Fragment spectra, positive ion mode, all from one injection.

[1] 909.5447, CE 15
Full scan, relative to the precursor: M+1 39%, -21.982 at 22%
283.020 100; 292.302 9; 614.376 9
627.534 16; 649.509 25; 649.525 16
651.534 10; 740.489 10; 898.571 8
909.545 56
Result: Best ion formula, uncertain: C47H83NaO13P+. Retention 725 s.

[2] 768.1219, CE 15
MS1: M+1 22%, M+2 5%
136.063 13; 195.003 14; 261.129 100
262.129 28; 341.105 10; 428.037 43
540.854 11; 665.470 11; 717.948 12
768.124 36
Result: [M+H]+ of C21H36N7O16P3S; best candidate, uncertain: Coenzyme a, CC(C)(COP(=O)(O)OP(=O)(O)OCC1OC(n2cnc3c(N)ncnc32)C(O)C1OP(=O)(O)O)C(O)C(=O)NCCC(=O)NCCS. Retention 725 s.
Peak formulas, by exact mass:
540.854 = C6H4N6O16P3S+
768.124 = C21H37N7O16P3S+ precursor
Ranked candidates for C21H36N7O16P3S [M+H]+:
Coenzyme a, CC(C)(COP(=O)(O)OP(=O)(O)OCC1OC(n2cnc3c(N)ncnc32)C(O)C1OP(=O)(O)O)C(O)C(=O)NCCC(=O)NCCS 0.56
CC(C)(COP(=O)(O)OP(=O)(O)OCC1OC(n2cnc3c(N)ncnc32)C(OP(=O)(O)O)C1O)C(O)C(=O)NCCC(=O)NCCS 0.23
CC(C)(CC(O)C(=O)NCCC(=O)NCCS)OP(=O)(O)OP(=O)(O)OCC1OC(n2cnc3c(N)ncnc32)C(O)C1OP(=O)(O)O 0.11
CC(C)(COP(=O)(OCC1OC(n2cnc3c(N)ncnc32)C(O)C1OP(=O)(O)O)OP(=O)(O)O)C(O)C(=O)NCCC(=O)NCCS 0.05
none of these 0.05

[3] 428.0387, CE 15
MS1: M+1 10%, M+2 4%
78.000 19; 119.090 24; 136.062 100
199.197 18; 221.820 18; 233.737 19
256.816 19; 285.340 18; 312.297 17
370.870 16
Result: Composition C10H16N5O10P2+; not identified further. A better scan would help confirm this. Much of the strong signal is not assigned to this ion. Retention 727 s.

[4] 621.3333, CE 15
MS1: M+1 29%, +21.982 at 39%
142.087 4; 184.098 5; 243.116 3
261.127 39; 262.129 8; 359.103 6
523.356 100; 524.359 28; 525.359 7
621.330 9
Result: Tentatively CCCCCC=CCC=CCCCCCCCC(=O)SCCNC(=O)CCNC(=O)C(O)C(C)(C)COP(=O)(O)O or a related isomer (C29H53N2O8PS, [M+H]+). Retention 728 s.
Peak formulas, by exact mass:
184.098 = C9H14NO3+
523.356 = C29H51N2O4S+
621.330 = C29H54N2O8PS+ precursor
Ranked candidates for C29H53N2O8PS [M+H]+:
CCCCCC=CCC=CCCCCCCCC(=O)SCCNC(=O)CCNC(=O)C(O)C(C)(C)COP(=O)(O)O 0.45
none of these 0.55

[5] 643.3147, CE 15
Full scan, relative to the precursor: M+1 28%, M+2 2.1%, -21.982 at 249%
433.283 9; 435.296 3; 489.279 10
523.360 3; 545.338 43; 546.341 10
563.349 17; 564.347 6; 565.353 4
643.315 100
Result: Tentatively CCCCCC=CCC=CCCCCCCCC(=O)SCCNC(=O)CCNC(=O)C(O)C(C)(C)COP(=O)(O)O or a related isomer (C29H53N2O8PS, [M+Na]+). Class: Carboxylic acids and derivatives. Another ion of the same compound would help confirm this. Retention 729 s.
Peak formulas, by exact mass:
545.338 = C29H50N2NaO4S+
563.349 = C29H52N2NaO5S+
643.315 = C29H53N2NaO8PS+ precursor

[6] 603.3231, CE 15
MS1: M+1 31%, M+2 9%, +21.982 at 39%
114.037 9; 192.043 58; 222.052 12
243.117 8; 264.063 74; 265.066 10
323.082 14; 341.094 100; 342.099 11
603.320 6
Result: Best ion formula, uncertain: C29H52N2O7PS+. Another ion of the same compound would help confirm this. Retention 736 s.
Peak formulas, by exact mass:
114.037 = C5H8NS+
603.320 = C29H52N2O7PS+ precursor

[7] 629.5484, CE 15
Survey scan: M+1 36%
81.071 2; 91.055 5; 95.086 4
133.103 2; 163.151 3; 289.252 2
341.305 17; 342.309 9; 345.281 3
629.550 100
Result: Formula candidates: C41H73O4+ (56% of fragment height); C36H73N2O6+ (59% of fragment height). The first would be C41H72O4 as [M+H]+. Under C41H73O4+: fragment formulas: 345.281 C23H37O2+, 341.305 C21H41O3+, 289.252 C20H33O+, 95.086 C7H11+, 91.055 C7H7+, 81.071 C6H9+. Retention 739 s.

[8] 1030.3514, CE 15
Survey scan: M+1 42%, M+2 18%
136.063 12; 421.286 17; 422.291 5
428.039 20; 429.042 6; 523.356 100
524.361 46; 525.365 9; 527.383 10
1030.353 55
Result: Composition C39H67N7O17P3S+; not identified further. Much of the strong signal is not assigned to this ion. Retention 752 s.

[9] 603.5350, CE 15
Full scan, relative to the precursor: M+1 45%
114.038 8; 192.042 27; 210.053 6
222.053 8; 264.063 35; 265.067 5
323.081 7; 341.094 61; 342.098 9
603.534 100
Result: Best ion formula, uncertain: C39H71O4+. A better scan would help confirm this. Retention 756 s.

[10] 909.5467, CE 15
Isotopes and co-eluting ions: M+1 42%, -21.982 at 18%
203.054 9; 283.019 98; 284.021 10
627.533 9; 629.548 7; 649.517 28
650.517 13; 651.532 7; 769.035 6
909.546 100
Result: C47H83NaO13P+; most likely C47H83O13P as [M+Na]+. No structure assigned. Retention 789 s.

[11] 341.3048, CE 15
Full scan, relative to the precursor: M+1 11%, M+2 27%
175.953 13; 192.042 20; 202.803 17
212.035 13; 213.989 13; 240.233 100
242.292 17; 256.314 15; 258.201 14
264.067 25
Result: No annotation. Retention 799 s.

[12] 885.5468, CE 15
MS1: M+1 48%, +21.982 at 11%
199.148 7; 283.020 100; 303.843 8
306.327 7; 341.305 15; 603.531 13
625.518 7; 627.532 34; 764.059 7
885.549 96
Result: Best ion formula, uncertain: C45H83NaO13P+. Retention 822 s.
Peak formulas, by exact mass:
199.148 = C15H19+
341.305 = C21H41O3+
885.549 = C45H83NaO13P+ precursor

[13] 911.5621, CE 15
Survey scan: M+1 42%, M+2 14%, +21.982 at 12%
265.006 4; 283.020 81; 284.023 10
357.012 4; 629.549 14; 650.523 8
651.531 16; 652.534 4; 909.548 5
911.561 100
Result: C47H85NaO13P+; most likely C47H85O13P as [M+Na]+. No structure assigned. Class: Glycerophospholipids. Retention 846 s.

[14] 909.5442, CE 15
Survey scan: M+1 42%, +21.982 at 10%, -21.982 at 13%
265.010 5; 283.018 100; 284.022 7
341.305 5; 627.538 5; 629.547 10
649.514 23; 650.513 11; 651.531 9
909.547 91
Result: C47H83NaO13P+; most likely C47H83O13P as [M+Na]+. No structure assigned. Retention 852 s.
Peak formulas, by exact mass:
341.305 = C21H41O3+
909.547 = C47H83NaO13P+ precursor

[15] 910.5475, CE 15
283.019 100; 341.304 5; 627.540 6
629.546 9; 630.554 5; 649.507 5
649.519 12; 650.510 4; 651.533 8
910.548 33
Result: Likely the lipid PI 38:4 (C47H83O13P, [M+Na]+). What was isolated is the M+1 isotope of that ion. Retention 854 s.

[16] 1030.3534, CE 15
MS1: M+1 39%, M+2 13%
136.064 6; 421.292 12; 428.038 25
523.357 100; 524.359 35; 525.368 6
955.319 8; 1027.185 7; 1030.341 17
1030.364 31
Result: Composition C39H67N7O17P3S+; not identified further. Much of the strong signal is not assigned to this ion. Retention 868 s.

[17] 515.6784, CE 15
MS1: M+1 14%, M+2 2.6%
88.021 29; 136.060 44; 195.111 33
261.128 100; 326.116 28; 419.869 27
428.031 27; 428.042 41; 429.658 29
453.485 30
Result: Likely multiply charged ion. Another ion of the same compound would help confirm this. Retention 870 s.

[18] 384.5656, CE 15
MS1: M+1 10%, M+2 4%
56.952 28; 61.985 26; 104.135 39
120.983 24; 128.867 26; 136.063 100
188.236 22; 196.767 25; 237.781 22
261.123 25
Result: Likely multiply charged ion. Another ion of the same compound would help confirm this. Retention 872 s.

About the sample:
Instrument: Waters SYNAPT G2-S
